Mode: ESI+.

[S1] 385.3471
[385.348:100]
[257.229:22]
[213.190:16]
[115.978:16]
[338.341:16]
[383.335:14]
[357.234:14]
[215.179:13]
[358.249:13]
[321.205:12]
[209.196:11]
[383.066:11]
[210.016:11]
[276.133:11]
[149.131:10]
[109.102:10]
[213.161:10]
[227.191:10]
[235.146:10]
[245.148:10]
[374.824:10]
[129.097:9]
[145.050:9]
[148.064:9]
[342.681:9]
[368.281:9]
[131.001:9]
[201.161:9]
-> Ion formula C27H45O+; adduct and structure open. This scan alone may not settle the call. Retention 8.6 min.

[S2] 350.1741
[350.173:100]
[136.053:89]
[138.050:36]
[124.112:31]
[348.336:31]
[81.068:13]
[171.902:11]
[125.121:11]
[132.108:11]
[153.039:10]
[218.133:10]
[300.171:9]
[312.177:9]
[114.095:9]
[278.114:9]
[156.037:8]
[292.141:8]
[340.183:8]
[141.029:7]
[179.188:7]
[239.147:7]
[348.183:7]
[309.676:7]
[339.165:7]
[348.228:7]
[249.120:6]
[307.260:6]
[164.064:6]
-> Losses from the precursor: C5H8O4 to 218.133. Low-mass fragments fit 124.112 C8H14N+. Retention 7.5 min.

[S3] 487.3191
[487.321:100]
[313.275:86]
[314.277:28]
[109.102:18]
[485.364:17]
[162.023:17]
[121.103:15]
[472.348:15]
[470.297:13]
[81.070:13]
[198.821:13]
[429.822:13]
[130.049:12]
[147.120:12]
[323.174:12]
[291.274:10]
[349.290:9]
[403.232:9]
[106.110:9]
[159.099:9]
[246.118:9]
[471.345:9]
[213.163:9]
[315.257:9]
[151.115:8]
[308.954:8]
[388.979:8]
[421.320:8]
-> Ion formula probably C24H49NaO6P+. Another ion of the same compound would help confirm this. Retention 7.8 min.

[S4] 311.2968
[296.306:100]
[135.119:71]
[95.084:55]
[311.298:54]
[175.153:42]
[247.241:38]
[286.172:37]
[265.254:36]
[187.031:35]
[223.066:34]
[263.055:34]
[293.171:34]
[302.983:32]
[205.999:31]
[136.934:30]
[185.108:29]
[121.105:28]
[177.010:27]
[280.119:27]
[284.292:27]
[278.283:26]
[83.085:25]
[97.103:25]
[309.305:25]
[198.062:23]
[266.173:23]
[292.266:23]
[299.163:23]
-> Losses from the precursor: C2H6O to 265.254. Low-mass fragments fit 83.085 C6H11+. Retention 7.8 min.

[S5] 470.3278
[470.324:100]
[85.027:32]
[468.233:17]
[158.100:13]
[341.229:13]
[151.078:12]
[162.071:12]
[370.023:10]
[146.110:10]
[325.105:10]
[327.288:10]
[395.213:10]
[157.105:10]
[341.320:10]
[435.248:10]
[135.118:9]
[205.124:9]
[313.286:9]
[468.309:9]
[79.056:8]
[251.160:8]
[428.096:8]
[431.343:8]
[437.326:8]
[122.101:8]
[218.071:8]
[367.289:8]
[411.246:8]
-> Ion formula probably C27H45NNaO4+. Another ion of the same compound would help confirm this. Retention 7.7 min.

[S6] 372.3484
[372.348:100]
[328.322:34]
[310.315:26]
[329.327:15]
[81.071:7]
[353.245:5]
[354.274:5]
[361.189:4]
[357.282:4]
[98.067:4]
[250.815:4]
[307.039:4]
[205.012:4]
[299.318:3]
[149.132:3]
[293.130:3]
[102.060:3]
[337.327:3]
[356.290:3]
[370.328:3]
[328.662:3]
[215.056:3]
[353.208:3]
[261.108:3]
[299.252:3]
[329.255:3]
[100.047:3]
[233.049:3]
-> Ion formula probably C22H46NO3+. Retention 8.3 min.

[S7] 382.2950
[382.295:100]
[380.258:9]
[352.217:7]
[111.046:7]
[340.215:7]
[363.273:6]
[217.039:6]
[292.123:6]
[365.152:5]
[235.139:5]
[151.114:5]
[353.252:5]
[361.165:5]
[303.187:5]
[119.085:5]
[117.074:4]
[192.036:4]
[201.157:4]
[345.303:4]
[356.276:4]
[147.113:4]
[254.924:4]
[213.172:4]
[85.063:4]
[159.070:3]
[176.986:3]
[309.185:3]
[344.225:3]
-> Ion formula probably C20H41NNaO4+. Another ion of the same compound would help confirm this. Retention 7.7 min.

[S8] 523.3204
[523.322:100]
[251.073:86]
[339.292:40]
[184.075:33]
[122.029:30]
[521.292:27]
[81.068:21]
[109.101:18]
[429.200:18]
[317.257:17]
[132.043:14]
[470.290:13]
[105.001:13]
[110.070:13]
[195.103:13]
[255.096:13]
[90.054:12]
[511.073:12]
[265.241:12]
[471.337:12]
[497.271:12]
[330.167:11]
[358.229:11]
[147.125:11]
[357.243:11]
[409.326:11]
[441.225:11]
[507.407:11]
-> Low-mass fragments fit 147.125 C5H15N4O+, 90.054 C3H8NO2+. Retention 7.6 min.

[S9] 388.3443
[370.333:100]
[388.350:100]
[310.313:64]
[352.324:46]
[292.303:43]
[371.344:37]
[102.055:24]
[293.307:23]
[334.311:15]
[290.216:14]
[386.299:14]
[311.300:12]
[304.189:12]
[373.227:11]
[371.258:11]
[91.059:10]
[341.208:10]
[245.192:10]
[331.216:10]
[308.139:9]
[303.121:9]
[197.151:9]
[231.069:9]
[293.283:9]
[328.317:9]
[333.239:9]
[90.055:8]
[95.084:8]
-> Losses from the precursor: H2O to 370.333, 2 H2O to 352.324, 3 H2O to 334.311. Candidate ion formulas, none certain: C22H46NO4+ 0.89. Top candidate: [M+H]+ of C22H45NO4. Assuming C22H46NO4+: peaks explained: 370.333 C22H44NO3+, 352.324 C22H42NO2+, 334.311 C22H40NO+, 310.313 C20H40NO+, 293.283 C20H37O+, 292.303 C20H38N+, 102.055 C4H8NO2+, 95.084 C7H11+, 90.055 C3H8NO2+. Retention 8.7 min.

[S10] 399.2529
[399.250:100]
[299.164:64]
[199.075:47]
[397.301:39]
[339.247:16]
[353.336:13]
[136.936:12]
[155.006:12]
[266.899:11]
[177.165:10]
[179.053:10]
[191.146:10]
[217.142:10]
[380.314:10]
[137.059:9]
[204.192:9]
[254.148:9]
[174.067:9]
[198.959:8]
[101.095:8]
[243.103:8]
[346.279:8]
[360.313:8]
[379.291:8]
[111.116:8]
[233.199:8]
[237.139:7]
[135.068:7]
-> Tentatively Tri(butoxyethyl)phosphate, CCCCOCCOP(=O)(OCCOCCCC)OCCOCCCC (C18H39O7P, [M+H]+). Retention 7.9 min.

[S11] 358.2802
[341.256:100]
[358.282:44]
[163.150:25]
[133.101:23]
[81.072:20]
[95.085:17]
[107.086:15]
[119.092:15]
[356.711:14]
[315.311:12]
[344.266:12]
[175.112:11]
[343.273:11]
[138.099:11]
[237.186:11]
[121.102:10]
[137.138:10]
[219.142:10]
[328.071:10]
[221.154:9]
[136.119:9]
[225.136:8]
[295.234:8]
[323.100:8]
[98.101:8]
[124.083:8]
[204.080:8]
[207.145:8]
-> Losses from the precursor: NH3 to 341.256. Low-mass fragments fit 121.102 C9H13+, 107.086 C8H11+. Retention 7.4 min.

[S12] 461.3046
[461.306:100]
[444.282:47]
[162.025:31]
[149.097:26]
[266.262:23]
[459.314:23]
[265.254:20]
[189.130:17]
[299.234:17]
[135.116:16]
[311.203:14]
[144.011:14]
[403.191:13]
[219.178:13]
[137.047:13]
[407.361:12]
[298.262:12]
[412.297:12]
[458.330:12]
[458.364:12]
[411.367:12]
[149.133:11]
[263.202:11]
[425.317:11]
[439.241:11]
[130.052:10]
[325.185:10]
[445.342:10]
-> Ion formula probably C29H42NaO3+. Another ion of the same compound would help confirm this. Retention 7.5 min.

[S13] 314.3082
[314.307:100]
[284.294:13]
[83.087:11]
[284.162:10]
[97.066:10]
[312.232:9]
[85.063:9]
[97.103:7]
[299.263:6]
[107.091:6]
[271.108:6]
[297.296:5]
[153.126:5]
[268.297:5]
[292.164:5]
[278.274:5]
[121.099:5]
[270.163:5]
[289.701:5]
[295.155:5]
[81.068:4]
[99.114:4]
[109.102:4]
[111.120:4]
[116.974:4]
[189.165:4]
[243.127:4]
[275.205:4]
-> Ion formula probably C19H40NO2+. This scan alone may not settle the call. Retention 7.8 min.

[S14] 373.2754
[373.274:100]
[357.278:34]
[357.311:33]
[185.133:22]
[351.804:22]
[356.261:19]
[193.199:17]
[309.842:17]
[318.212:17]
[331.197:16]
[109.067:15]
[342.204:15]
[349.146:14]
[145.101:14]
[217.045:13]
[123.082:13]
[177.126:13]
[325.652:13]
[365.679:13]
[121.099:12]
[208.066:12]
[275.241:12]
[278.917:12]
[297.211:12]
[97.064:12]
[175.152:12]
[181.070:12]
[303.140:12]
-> Ion formula probably C24H37O3+. This scan alone may not settle the call. Some main peaks are unassigned, so the spectrum may be mixed. Retention 7.6 min.

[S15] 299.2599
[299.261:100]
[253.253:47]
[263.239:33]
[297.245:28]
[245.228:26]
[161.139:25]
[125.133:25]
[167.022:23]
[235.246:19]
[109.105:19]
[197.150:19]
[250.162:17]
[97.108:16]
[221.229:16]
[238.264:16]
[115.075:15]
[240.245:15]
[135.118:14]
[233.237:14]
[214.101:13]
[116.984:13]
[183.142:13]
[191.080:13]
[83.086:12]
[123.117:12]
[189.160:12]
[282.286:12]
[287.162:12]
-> Ion formula probably C18H35O3+. Retention 8.7 min.

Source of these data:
Organism: Mus musculus
Instrument: maXis
Material: feces
Treatment: high-fat diet
Genotype: Cd8a knockout
Time: 11 months
Strain: C57Bl/6
Extract: ethanol-water (9:1)
Method: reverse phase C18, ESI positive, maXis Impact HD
Health: NASH, HCC, CD8KO
Antibiotics: none
Data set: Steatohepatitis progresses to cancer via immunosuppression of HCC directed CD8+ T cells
